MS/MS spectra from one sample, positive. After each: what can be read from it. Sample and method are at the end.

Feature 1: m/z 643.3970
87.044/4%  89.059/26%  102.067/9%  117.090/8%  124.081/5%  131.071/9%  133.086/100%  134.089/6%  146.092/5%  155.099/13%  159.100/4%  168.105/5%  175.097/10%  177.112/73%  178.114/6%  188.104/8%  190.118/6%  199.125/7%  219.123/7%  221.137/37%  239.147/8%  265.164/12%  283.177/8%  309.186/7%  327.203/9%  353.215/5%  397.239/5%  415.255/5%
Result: Small ions: 146.092 C5H12N3O2+, 89.059 C4H9O2+. Observed at 286 s.

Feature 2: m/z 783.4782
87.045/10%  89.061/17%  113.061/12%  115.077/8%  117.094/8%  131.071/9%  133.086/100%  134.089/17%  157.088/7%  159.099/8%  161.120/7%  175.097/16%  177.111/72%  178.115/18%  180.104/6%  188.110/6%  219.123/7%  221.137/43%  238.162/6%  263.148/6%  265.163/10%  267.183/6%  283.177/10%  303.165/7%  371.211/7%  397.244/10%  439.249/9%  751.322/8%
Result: Small ions: 133.086 C6H13O3+, 87.045 C4H7O2+. Observed at 285 s.

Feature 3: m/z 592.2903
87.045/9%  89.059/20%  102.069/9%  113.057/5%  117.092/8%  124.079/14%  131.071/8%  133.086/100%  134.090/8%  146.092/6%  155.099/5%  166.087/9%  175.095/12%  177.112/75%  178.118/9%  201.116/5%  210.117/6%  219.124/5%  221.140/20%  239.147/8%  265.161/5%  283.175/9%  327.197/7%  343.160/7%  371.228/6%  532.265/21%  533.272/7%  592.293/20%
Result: Likely formula C29H47NO8S ([M+Na]+, ion C29H47NNaO8S+). This ion alone may not settle the call. Confidence 0.71. Observed at 284 s.
Assigned peaks: m/z 113.057 C4H10NaO2+ | m/z 131.071 C6H11O3+ | m/z 175.095 C8H15O4+ | m/z 265.161 C16H25OS+ | m/z 283.175 C12H27O7+

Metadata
Listed for the study as a whole: Homo sapiens, Bacteria
Acquired on: Orbitrap Fusion
Preparation in this study: Fecal samples; TMT MS3 quantitative proteomics on Orbitrap Fusion; metabolomics by LC-MS/MS on Bruker Maxis qTOF.
Study design: Fecal samples from patients with ulcerative colitis of varying endoscopic severity were profiled by metabolomics and TMT metaproteomics. The design compares severity groups (UC 1 to 5) based on clinical endoscopic scores.
Project: UC Severity Multiomics MSV000082094
Keywords: Ulcerative Colitis, Metaproteomics, Quantitative Proteomics
MassIVE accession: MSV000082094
